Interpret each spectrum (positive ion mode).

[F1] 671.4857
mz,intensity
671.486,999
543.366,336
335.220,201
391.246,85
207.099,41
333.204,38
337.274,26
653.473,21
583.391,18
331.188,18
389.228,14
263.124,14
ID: C39H68NaO7+; most likely C39H68O7 as [M+Na]+. No structure assigned. Elutes at 504 s.
Peak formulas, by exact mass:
207.099 = C10H16NaO3+
331.188 = C18H28NaO4+
333.204 = C18H30NaO4+
335.220 = C18H32NaO4+
337.274 = C21H37O3+
391.246 = C21H36NaO5+
543.366 = C31H52NaO6+
653.473 = C39H66NaO6+ (H2O lost)
671.486 = C39H68NaO7+ precursor

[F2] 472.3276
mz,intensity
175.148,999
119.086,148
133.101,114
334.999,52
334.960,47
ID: Ion formula probably C25H46NO7+. Elutes at 438 s.
Peak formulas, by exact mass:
119.086 = C9H11+
133.101 = C10H13+
175.148 = C13H19+

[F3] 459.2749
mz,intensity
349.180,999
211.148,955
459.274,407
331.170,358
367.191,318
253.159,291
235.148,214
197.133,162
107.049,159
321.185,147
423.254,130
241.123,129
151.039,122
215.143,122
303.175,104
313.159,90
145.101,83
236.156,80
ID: Ion formula probably C27H39O6+. A better scan would help confirm this. Elutes at 434 s.
Peak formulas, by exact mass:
107.049 = C7H7O+
145.101 = C11H13+
151.039 = C8H7O3+
197.133 = C15H17+
211.148 = C16H19+
215.143 = C15H19O+
235.148 = C18H19+
241.123 = C16H17O2+
253.159 = C18H21O+
423.254 = C27H35O4+ (2 H2O lost)
459.274 = C27H39O6+ precursor

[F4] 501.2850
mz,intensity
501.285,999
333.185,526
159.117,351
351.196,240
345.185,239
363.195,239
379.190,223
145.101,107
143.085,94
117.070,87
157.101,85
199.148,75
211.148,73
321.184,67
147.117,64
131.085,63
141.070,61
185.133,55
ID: By mass alone: 159.117 C12H15+, 157.101 C12H13+, 147.117 C11H15+, 145.101 C11H13+, 143.085 C11H11+, 141.070 C11H9+, 131.085 C10H11+, 117.070 C9H9+. Formula: undetermined. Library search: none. Elutes at 452 s.

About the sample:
Sample origin: Gaultheria procumbens
Acquired on: Orbitrap Fusion
This injection: setting: botanical garden, adult live plants; material: leaf
Data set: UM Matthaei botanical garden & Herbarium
